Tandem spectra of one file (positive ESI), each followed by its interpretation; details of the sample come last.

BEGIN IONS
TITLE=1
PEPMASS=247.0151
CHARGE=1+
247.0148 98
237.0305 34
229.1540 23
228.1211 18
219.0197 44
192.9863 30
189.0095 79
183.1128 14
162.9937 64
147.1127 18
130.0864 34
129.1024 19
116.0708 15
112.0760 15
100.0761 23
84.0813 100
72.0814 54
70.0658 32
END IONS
Neutral losses: CO to 219.0197. Formula candidates: C6H12KN2O4S+ 0.30. Retention 0.3 min.

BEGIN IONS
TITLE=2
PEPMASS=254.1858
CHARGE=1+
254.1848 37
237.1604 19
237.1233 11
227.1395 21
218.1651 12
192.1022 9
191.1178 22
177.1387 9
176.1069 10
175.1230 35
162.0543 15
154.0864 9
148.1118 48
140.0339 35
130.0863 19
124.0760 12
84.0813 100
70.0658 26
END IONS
Best ion formula, uncertain: C13H24N3O2+. Retention 0.7 min.
Peaks:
70.0658 = C4H8N+
84.0813 = C5H10N+
124.0760 = C7H10NO+
130.0863 = C6H12NO2+
148.1118 = C10H14N+
154.0864 = C8H12NO2+
175.1230 = C11H15N2+ (C2H9NO2 lost)
176.1069 = C11H14NO+ (C2H10N2O lost)
177.1387 = C11H17N2+ (C2H7NO2 lost)
191.1178 = C11H15N2O+ (C2H9NO lost)
218.1651 = C13H20N3+ (2 H2O lost)
237.1604 = C13H21N2O2+ (NH3 lost)
254.1848 = C13H24N3O2+ precursor

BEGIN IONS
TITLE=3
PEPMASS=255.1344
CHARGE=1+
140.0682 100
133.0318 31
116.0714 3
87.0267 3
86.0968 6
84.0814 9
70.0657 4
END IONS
Small ions: 86.0968 C5H12N+, 84.0814 C5H10N+. Retention 1.6 min.

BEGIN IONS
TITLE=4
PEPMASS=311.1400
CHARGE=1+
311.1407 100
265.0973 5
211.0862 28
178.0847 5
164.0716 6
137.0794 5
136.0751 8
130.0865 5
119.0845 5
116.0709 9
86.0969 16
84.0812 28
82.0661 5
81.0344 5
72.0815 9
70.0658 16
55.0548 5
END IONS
Small ions: 130.0865 C6H12NO2+, 116.0709 C5H10NO2+, 86.0969 C5H12N+, 84.0812 C5H10N+, 72.0815 C4H10N+, 70.0658 C4H8N+, 55.0548 C4H7+. Possible markers: 86.0969 (leucine or isoleucine immonium), 84.0812 (lysine or pipecolate immonium), 70.0658 (proline immonium). Retention 2.9 min.

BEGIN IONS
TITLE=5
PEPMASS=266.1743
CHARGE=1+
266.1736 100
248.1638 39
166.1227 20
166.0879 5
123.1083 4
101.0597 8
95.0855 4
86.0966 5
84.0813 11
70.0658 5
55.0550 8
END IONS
Neutral losses: H2O to 248.1638. Small ions: 166.1227 C10H16NO+, 101.0597 C5H9O2+, 95.0855 C7H11+, 86.0966 C5H12N+, 84.0813 C5H10N+, 70.0658 C4H8N+. Possible markers: 84.0813 (lysine or pipecolate immonium). Retention 3.3 min.

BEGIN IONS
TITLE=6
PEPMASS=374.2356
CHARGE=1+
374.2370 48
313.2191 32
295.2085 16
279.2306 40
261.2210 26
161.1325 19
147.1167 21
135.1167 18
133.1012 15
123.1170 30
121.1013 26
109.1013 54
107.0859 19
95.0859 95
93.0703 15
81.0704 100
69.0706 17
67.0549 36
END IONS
Formula candidates: C19H36NO4S+ 0.85. The first would be C19H35NO4S as [M+H]+. Assuming C19H36NO4S+: fragment formulas: 313.2191 C18H33O2S+, 295.2085 C18H31OS+, 261.2210 C18H29O+, 161.1325 C12H17+, 147.1167 C11H15+, 135.1167 C10H15+, 133.1012 C10H13+, 123.1170 C9H15+, 121.1013 C9H13+, 109.1013 C8H13+, 107.0859 C8H11+, 95.0859 C7H11+, 93.0703 C7H9+, 81.0704 C6H9+, 69.0706 C5H9+, 67.0549 C5H7+. Retention 4.0 min.

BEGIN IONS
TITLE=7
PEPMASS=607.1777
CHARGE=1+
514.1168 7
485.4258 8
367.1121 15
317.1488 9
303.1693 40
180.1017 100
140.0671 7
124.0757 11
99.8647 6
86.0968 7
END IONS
Small ions: 124.0757 C7H10NO+, 86.0968 C5H12N+. Retention 4.1 min.

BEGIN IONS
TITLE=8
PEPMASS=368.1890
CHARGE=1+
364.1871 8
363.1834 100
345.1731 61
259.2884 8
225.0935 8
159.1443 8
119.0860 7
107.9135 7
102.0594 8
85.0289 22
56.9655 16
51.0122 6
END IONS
Small ions: 119.0860 C9H11+, 85.0289 C4H5O2+. Retention 5.3 min.

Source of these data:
Organism: Rattus norvegicus
Mass spectrometer: Q Exactive
Time: time point 1
Extract: methanol-water methanol-water (1:1)
Treatment: prebiotic diet (GOS and polydextrose)
Material: feces
Method: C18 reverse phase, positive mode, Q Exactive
Strain: Sprague Dawley
Latitude and longitude as deposited: 42.06 N, 87.67 W
Project: ONR Primary - Stool and Plasma
